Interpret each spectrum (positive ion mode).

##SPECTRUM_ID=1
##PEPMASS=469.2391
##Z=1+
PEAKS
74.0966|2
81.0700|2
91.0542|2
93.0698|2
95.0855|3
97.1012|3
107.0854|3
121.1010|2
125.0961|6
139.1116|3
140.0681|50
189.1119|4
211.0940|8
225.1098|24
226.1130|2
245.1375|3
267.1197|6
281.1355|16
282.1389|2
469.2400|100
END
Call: Small ions: 107.0854 C8H11+, 97.1012 C7H13+, 95.0855 C7H11+. RT = 229 s

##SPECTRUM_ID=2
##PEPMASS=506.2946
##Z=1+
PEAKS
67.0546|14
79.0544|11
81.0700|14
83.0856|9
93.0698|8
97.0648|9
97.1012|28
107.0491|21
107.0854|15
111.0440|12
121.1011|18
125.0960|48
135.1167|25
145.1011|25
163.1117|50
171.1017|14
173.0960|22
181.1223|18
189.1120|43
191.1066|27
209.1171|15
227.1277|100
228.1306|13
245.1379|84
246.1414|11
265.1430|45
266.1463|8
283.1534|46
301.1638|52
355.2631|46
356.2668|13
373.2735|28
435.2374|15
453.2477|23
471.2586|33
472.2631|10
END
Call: Tentative composition C24H44NO10+. (p = 0.88). RT = 231 s.
Peak formulas, by exact mass: 471.2586 C24H39O9+ (H2O + NH3 lost) | 453.2477 C24H37O8+ (2 H2O + NH3 lost) | 435.2374 C24H35O7+ (H9NO3 lost) | 301.1638 C15H25O6+ | 283.1534 C15H23O5+ | 265.1430 C15H21O4+ | 245.1379 C12H21O5+ | 227.1277 C12H19O4+ | 209.1171 C12H17O3+ | 191.1066 C12H15O2+ | 189.1120 C9H17O4+ | 181.1223 C11H17O2+ | 173.0960 C12H13O+ | 171.1017 C9H15O3+ | 163.1117 C11H15O+ | 145.1011 C11H13+ | 135.1167 C10H15+ | 125.0960 C8H13O+ | 121.1011 C9H13+ | 111.0440 C6H7O2+ | 107.0854 C8H11+ | 107.0491 C7H7O+ | 97.1012 C7H13+ | 97.0648 C6H9O+ | 93.0698 C7H9+ | 83.0856 C6H11+ | 81.0700 C6H9+ | 79.0544 C6H7+ | 67.0546 C5H7+

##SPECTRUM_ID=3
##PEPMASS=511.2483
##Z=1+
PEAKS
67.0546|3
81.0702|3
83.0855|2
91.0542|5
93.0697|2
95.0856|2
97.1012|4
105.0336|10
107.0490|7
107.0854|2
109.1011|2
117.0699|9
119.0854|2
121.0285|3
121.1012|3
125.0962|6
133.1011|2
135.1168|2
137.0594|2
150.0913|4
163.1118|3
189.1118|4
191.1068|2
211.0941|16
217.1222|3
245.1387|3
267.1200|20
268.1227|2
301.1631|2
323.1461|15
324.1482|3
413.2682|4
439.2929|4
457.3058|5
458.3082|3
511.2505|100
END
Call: Tentative composition C24H40NaO10+. Another ion of the same compound would help confirm this. (p = 0.75). RT = 231 s.
Peak formulas, by exact mass: 511.2505 C24H40NaO10+ precursor | 323.1461 C15H24NaO6+ (C9H16O4 lost) | 267.1200 C12H20NaO5+ | 245.1387 C12H21O5+ | 217.1222 C14H17O2+ | 211.0941 C9H16NaO4+ | 191.1068 C12H15O2+ | 189.1118 C9H17O4+ | 163.1118 C11H15O+ | 137.0594 C8H9O2+ | 135.1168 C10H15+ | 133.1011 C10H13+ | 125.0962 C8H13O+ | 121.1012 C9H13+ | 121.0285 C7H5O2+ | 119.0854 C9H11+ | 117.0699 C9H9+ | 109.1011 C8H13+ | 107.0854 C8H11+ | 107.0490 C7H7O+ | 105.0336 C7H5O+ | 97.1012 C7H13+ | 95.0856 C7H11+ | 93.0697 C7H9+ | 91.0542 C7H7+ | 83.0855 C6H11+ | 81.0702 C6H9+ | 67.0546 C5H7+

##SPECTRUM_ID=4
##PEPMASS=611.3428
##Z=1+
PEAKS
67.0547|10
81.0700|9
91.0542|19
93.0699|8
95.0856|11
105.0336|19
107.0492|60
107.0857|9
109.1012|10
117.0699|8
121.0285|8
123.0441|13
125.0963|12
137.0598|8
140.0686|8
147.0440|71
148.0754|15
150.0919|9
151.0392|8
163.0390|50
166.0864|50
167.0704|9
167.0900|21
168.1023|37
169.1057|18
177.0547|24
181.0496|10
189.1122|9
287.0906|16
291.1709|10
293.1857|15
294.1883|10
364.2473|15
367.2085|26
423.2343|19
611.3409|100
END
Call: Small ions: 150.0919 C9H12NO+, 125.0963 C8H13O+, 123.0441 C7H7O2+, 117.0699 C9H9+, 109.1012 C8H13+, 107.0857 C8H11+, 107.0492 C7H7O+, 95.0856 C7H11+, 93.0699 C7H9+, 91.0542 C7H7+, 81.0700 C6H9+, 67.0547 C5H7+. Commonly read as 91.0542 (benzyl or tropylium), though other structures fit. RT = 232 s

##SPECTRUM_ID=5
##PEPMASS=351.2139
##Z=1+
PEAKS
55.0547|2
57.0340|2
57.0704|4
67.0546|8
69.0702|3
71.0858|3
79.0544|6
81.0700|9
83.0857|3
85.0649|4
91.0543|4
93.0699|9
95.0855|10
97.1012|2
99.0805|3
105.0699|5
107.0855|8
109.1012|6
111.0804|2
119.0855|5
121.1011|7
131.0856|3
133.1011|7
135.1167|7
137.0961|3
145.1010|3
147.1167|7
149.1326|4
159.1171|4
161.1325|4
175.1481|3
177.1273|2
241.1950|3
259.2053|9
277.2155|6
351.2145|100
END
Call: C18H32NaO5+; most likely C18H32O5 as [M+Na]+. No structure assigned. A better scan would help confirm this. (p = 0.91). RT = 234 s.
Peak formulas, by exact mass: 351.2145 C18H32NaO5+ precursor | 277.2155 C18H29O2+ (H3NaO3 lost) | 259.2053 C18H27O+ (H5NaO4 lost) | 177.1273 C12H17O+ (C6H15NaO4 lost) | 175.1481 C13H19+ (C5H13NaO5 lost) | 161.1325 C12H17+ (C6H15NaO5 lost) | 159.1171 C12H15+ (C6H17NaO5 lost) | 149.1326 C11H17+ | 147.1167 C11H15+ | 145.1010 C11H13+ | 137.0961 C9H13O+ | 135.1167 C10H15+ | 133.1011 C10H13+ | 131.0856 C10H11+ | 121.1011 C9H13+ | 119.0855 C9H11+ | 111.0804 C7H11O+ | 109.1012 C8H13+ | 107.0855 C8H11+ | 105.0699 C8H9+ | 99.0805 C6H11O+ | 97.1012 C7H13+ | 95.0855 C7H11+ | 93.0699 C7H9+ | 91.0543 C7H7+ | 85.0649 C5H9O+ | 83.0857 C6H11+ | 81.0700 C6H9+ | 79.0544 C6H7+ | 71.0858 C5H11+ | 69.0702 C5H9+ | 67.0546 C5H7+ | 57.0704 C4H9+ | 57.0340 C3H5O+ | 55.0547 C4H7+

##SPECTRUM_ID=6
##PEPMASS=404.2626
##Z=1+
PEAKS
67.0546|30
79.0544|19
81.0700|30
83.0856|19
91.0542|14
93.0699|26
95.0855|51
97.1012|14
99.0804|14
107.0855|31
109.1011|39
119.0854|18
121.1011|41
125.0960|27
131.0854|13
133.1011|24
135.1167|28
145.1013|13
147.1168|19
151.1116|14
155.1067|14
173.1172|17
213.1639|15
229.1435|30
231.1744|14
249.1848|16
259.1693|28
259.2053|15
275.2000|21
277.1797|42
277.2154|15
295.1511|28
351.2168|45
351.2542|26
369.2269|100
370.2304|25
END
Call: C20H38NO7+; most likely C20H34O7 as [M+NH4]+. No structure assigned. (p = 0.79). RT = 236 s.
Peak formulas, by exact mass: 369.2269 C20H33O6+ (H2O + NH3 lost) | 351.2168 C20H31O5+ (2 H2O + NH3 lost) | 277.2154 C18H29O2+ (C2H9NO5 lost) | 277.1797 C17H25O3+ (C3H13NO4 lost) | 275.2000 C18H27O2+ (C2H11NO5 lost) | 259.2053 C18H27O+ (C2H11NO6 lost) | 259.1693 C17H23O2+ (C3H15NO5 lost) | 229.1435 C12H21O4+ (C8H17NO3 lost) | 213.1639 C16H21+ (C4H17NO7 lost) | 173.1172 C9H17O3+ | 155.1067 C9H15O2+ | 151.1116 C10H15O+ | 147.1168 C11H15+ | 145.1013 C11H13+ | 135.1167 C10H15+ | 133.1011 C10H13+ | 131.0854 C10H11+ | 125.0960 C8H13O+ | 121.1011 C9H13+ | 119.0854 C9H11+ | 109.1011 C8H13+ | 107.0855 C8H11+ | 99.0804 C6H11O+ | 97.1012 C7H13+ | 95.0855 C7H11+ | 93.0699 C7H9+ | 91.0542 C7H7+ | 83.0856 C6H11+ | 81.0700 C6H9+ | 79.0544 C6H7+ | 67.0546 C5H7+

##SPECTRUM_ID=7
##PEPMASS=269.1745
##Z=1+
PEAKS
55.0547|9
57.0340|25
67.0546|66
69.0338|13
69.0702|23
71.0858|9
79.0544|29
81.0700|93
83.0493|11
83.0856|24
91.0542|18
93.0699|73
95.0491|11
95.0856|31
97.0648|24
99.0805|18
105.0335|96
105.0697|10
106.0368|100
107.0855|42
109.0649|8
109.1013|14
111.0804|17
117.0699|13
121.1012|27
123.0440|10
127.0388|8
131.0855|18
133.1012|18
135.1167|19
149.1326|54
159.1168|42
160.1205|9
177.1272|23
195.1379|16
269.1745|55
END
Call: Ion formula C15H25O4+; adduct and structure open. (p = 1.00). RT = 237 s.
Peak formulas, by exact mass: 269.1745 C15H25O4+ precursor | 195.1379 C12H19O2+ (C3H6O2 lost) | 177.1272 C12H17O+ (C3H8O3 lost) | 159.1168 C12H15+ (C3H10O4 lost) | 149.1326 C11H17+ (C4H8O4 lost) | 135.1167 C10H15+ (C5H10O4 lost) | 133.1012 C10H13+ (C5H12O4 lost) | 131.0855 C10H11+ (C5H14O4 lost) | 127.0388 C6H7O3+ (C9H18O lost) | 123.0440 C7H7O2+ (C8H18O2 lost) | 121.1012 C9H13+ (C6H12O4 lost) | 117.0699 C9H9+ (C6H16O4 lost) | 111.0804 C7H11O+ (C8H14O3 lost) | 109.1013 C8H13+ (C7H12O4 lost) | 109.0649 C7H9O+ (C8H16O3 lost) | 107.0855 C8H11+ (C7H14O4 lost) | 105.0697 C8H9+ (C7H16O4 lost) | 105.0335 C7H5O+ (C8H20O3 lost) | 99.0805 C6H11O+ (C9H14O3 lost) | 97.0648 C6H9O+ (C9H16O3 lost) | 95.0856 C7H11+ (C8H14O4 lost) | 95.0491 C6H7O+ (C9H18O3 lost) | 93.0699 C7H9+ (C8H16O4 lost) | 91.0542 C7H7+ (C8H18O4 lost) | 83.0856 C6H11+ (C9H14O4 lost) | 83.0493 C5H7O+ (C10H18O3 lost) | 81.0700 C6H9+ (C9H16O4 lost) | 79.0544 C6H7+ (C9H18O4 lost) | 71.0858 C5H11+ (C10H14O4 lost) | 69.0702 C5H9+ | 69.0338 C4H5O+ | 67.0546 C5H7+ | 57.0340 C3H5O+ | 55.0547 C4H7+

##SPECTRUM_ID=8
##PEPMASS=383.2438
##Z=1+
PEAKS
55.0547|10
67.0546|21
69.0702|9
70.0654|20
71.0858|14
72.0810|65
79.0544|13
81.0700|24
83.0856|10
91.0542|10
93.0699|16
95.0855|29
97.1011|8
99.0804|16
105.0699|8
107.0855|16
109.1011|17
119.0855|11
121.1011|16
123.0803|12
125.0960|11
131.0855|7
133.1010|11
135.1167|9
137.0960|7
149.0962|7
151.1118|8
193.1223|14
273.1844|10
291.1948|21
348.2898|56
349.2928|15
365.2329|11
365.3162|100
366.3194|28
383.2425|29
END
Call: Losses from the precursor: H2O to 365.2329. Small ions: 149.0962 C10H13O+, 135.1167 C10H15+, 133.1010 C10H13+, 131.0855 C10H11+, 121.1011 C9H13+, 119.0855 C9H11+, 109.1011 C8H13+, 107.0855 C8H11+, 105.0699 C8H9+, 97.1011 C7H13+, 95.0855 C7H11+, 93.0699 C7H9+, 91.0542 C7H7+, 83.0856 C6H11+, 81.0700 C6H9+, 79.0544 C6H7+, 72.0810 C4H10N+, 71.0858 C5H11+, 70.0654 C4H8N+, 69.0702 C5H9+, 67.0546 C5H7+, 55.0547 C4H7+. Commonly read as 70.0654 (proline immonium), though other structures fit. RT = 238 s

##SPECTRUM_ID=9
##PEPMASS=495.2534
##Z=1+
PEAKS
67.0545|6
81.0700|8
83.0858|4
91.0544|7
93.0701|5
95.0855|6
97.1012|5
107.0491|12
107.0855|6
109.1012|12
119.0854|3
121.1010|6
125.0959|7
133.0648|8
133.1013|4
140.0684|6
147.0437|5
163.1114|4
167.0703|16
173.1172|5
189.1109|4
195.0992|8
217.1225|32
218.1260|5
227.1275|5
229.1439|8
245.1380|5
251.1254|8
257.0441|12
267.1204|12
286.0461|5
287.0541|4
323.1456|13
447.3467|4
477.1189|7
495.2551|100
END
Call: Small ions: 133.1013 C10H13+, 121.1010 C9H13+, 119.0854 C9H11+, 109.1012 C8H13+, 107.0855 C8H11+, 97.1012 C7H13+, 95.0855 C7H11+, 93.0701 C7H9+, 91.0544 C7H7+, 83.0858 C6H11+, 81.0700 C6H9+, 67.0545 C5H7+. Commonly read as 91.0544 (benzyl or tropylium), though other structures fit. RT = 245 s

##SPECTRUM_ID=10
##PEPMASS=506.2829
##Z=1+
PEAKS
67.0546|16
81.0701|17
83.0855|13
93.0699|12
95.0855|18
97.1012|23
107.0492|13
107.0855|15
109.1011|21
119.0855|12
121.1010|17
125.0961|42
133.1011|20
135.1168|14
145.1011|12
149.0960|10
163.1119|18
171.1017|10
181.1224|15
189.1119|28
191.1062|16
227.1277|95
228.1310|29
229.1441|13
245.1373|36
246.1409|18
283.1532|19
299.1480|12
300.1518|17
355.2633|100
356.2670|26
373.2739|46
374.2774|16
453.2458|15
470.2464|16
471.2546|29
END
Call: Small ions: 163.1119 C11H15O+, 145.1011 C11H13+, 135.1168 C10H15+, 133.1011 C10H13+, 121.1010 C9H13+, 119.0855 C9H11+, 109.1011 C8H13+, 107.0855 C8H11+, 97.1012 C7H13+, 95.0855 C7H11+, 93.0699 C7H9+, 83.0855 C6H11+, 81.0701 C6H9+, 67.0546 C5H7+. RT = 247 s

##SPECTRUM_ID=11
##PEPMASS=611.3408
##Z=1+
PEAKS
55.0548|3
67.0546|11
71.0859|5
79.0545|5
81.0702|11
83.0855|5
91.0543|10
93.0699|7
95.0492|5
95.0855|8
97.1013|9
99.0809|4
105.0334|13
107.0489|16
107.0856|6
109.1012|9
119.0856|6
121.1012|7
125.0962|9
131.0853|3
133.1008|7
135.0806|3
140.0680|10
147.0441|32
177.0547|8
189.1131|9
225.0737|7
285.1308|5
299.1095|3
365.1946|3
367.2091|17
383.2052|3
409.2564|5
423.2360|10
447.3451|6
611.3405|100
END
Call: Small ions: 135.0806 C9H11O+, 133.1008 C10H13+, 131.0853 C10H11+, 125.0962 C8H13O+, 121.1012 C9H13+, 119.0856 C9H11+, 109.1012 C8H13+, 107.0856 C8H11+, 99.0809 C6H11O+, 97.1013 C7H13+, 95.0855 C7H11+, 95.0492 C6H7O+, 93.0699 C7H9+, 91.0543 C7H7+, 83.0855 C6H11+, 81.0702 C6H9+, 79.0545 C6H7+, 71.0859 C5H11+, 67.0546 C5H7+, 55.0548 C4H7+. Commonly read as 91.0543 (benzyl or tropylium), though other structures fit. RT = 248 s

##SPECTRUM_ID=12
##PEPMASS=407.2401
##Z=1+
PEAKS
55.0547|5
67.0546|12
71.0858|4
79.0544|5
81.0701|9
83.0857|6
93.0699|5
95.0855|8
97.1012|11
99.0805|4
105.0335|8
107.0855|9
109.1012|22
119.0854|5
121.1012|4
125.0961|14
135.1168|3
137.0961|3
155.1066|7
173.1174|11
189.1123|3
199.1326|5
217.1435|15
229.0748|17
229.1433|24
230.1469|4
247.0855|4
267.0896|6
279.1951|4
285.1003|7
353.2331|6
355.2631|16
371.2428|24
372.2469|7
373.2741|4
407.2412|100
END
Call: Small ions: 173.1174 C9H17O3+, 135.1168 C10H15+, 121.1012 C9H13+, 119.0854 C9H11+, 109.1012 C8H13+, 107.0855 C8H11+, 99.0805 C6H11O+, 97.1012 C7H13+, 95.0855 C7H11+, 93.0699 C7H9+, 83.0857 C6H11+, 81.0701 C6H9+, 79.0544 C6H7+, 71.0858 C5H11+, 67.0546 C5H7+, 55.0547 C4H7+. RT = 248 s

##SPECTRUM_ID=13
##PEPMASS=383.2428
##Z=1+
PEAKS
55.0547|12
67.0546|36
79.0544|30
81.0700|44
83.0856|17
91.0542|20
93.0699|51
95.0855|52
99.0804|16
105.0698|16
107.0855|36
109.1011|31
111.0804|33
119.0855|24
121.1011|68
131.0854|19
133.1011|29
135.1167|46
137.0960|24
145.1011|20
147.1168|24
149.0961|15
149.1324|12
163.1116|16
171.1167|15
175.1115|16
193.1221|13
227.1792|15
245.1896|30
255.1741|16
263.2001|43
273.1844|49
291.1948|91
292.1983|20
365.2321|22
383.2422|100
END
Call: Tentative composition C21H35O6+. (p = 0.74). RT = 249 s.
Peak formulas, by exact mass: 383.2422 C21H35O6+ precursor | 365.2321 C21H33O5+ (H2O lost) | 291.1948 C18H27O3+ (C3H8O3 lost) | 273.1844 C18H25O2+ (C3H10O4 lost) | 263.2001 C17H27O2+ (C4H8O4 lost) | 255.1741 C18H23O+ (C3H12O5 lost) | 245.1896 C17H25O+ (C4H10O5 lost) | 193.1221 C12H17O2+ (C9H18O4 lost) | 175.1115 C12H15O+ | 171.1167 C13H15+ | 163.1116 C11H15O+ | 149.1324 C11H17+ | 149.0961 C10H13O+ | 147.1168 C11H15+ | 145.1011 C11H13+ | 137.0960 C9H13O+ | 135.1167 C10H15+ | 133.1011 C10H13+ | 131.0854 C10H11+ | 121.1011 C9H13+ | 119.0855 C9H11+ | 111.0804 C7H11O+ | 109.1011 C8H13+ | 107.0855 C8H11+ | 105.0698 C8H9+ | 99.0804 C6H11O+ | 95.0855 C7H11+ | 93.0699 C7H9+ | 91.0542 C7H7+ | 83.0856 C6H11+ | 81.0700 C6H9+ | 79.0544 C6H7+ | 67.0546 C5H7+ | 55.0547 C4H7+

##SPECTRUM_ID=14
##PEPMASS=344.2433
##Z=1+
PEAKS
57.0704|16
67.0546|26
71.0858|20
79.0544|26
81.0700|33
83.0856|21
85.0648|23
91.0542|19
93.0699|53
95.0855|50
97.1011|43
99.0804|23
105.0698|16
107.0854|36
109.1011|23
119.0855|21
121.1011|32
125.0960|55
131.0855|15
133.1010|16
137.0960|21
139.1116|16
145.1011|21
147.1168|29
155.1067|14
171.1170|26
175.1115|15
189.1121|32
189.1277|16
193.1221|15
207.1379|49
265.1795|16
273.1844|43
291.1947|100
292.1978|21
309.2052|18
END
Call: Tentative composition C18H34NO5+. The call may need more than this one scan. (p = 0.52). RT = 250 s.
Peak formulas, by exact mass: 309.2052 C18H29O4+ (H2O + NH3 lost) | 291.1947 C18H27O3+ (2 H2O + NH3 lost) | 273.1844 C18H25O2+ (H9NO3 lost) | 265.1795 C16H25O3+ (C2H9NO2 lost) | 189.1277 C13H17O+ (C5H17NO4 lost) | 189.1121 C9H17O4+ (C9H17NO lost) | 175.1115 C12H15O+ (C6H19NO4 lost) | 171.1170 C13H15+ (C5H19NO5 lost) | 155.1067 C9H15O2+ (C9H19NO3 lost) | 147.1168 C11H15+ (C7H19NO5 lost) | 145.1011 C11H13+ (C7H21NO5 lost) | 139.1116 C9H15O+ | 137.0960 C9H13O+ | 133.1010 C10H13+ | 131.0855 C10H11+ | 125.0960 C8H13O+ | 121.1011 C9H13+ | 119.0855 C9H11+ | 109.1011 C8H13+ | 107.0854 C8H11+ | 105.0698 C8H9+ | 99.0804 C6H11O+ | 97.1011 C7H13+ | 95.0855 C7H11+ | 93.0699 C7H9+ | 91.0542 C7H7+ | 85.0648 C5H9O+ | 83.0856 C6H11+ | 81.0700 C6H9+ | 79.0544 C6H7+ | 71.0858 C5H11+ | 67.0546 C5H7+ | 57.0704 C4H9+

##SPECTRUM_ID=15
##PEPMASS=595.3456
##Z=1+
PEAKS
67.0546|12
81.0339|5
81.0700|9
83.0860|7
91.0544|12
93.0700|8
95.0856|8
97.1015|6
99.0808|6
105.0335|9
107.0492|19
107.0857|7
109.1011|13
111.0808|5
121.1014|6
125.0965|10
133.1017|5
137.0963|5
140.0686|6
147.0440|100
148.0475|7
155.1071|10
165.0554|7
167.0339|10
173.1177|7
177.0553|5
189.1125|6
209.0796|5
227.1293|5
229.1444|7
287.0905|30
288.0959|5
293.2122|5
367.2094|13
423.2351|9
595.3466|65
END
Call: Small ions: 173.1177 C9H17O3+, 155.1071 C9H15O2+, 125.0965 C8H13O+, 121.1014 C9H13+, 109.1011 C8H13+, 107.0857 C8H11+, 99.0808 C6H11O+, 97.1015 C7H13+, 95.0856 C7H11+, 93.0700 C7H9+, 91.0544 C7H7+, 83.0860 C6H11+, 81.0700 C6H9+, 67.0546 C5H7+. Tentative formulas, best first: C32H51O10+ (score 0.34, explains 92%). RT = 250 s

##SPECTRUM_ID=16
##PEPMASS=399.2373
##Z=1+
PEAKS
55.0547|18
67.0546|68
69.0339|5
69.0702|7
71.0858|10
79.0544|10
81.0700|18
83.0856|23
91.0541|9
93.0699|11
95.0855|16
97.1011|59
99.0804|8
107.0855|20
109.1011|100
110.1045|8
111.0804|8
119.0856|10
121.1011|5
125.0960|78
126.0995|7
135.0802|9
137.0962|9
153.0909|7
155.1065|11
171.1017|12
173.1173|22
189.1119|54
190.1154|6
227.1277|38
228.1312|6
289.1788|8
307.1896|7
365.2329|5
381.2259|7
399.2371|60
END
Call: Tentative formulas, best first: C21H35O7+ (score 0.90, explains 100%). Under C21H35O7+: main product ions: 381.2259 C21H33O6+, 307.1896 C18H27O4+, 289.1788 C18H25O3+, 227.1277 C12H19O4+, 189.1119 C9H17O4+, 173.1173 C9H17O3+, 171.1017 C9H15O3+, 155.1065 C9H15O2+, 153.0909 C9H13O2+, 137.0962 C9H13O+, 135.0802 C9H11O+, 125.0960 C8H13O+, 121.1011 C9H13+, 119.0856 C9H11+, 111.0804 C7H11O+, 109.1011 C8H13+, 107.0855 C8H11+, 99.0804 C6H11O+, 97.1011 C7H13+, 95.0855 C7H11+, 93.0699 C7H9+, 91.0541 C7H7+, 83.0856 C6H11+, 81.0700 C6H9+, 79.0544 C6H7+, 71.0858 C5H11+, 69.0702 C5H9+, 69.0339 C4H5O+, 67.0546 C5H7+, 55.0547 C4H7+. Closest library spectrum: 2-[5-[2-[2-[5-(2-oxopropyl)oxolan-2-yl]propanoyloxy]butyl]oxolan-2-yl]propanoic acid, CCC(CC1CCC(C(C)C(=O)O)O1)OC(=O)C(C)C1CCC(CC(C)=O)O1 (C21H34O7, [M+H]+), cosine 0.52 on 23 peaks; too weak to name it. RT = 251 s

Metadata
Source: Mus musculus
Instrument: Q Exactive
Strain: C57BL/6N
Material: feces
Method: C18 UHPLC, Q Exactive, positive mode
Dataset: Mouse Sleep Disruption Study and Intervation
